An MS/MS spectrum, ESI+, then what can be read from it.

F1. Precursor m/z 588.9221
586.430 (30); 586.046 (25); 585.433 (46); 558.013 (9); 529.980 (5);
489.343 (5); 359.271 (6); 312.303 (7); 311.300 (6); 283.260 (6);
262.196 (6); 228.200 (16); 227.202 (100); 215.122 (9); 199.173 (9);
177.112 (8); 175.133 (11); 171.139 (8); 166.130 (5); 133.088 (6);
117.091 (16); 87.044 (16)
By mass alone: 117.091 C6H13O2+, 87.044 C4H7O2+. Elutes at 8.5 min.

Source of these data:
Organism or sample type: Homo sapiens
Acquired on: maXis
Preparation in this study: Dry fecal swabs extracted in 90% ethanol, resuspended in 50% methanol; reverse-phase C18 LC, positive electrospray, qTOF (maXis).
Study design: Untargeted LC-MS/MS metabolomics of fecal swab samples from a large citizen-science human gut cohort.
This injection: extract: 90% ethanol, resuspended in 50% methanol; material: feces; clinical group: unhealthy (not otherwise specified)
Project: AmericanGut3K dataset
MassIVE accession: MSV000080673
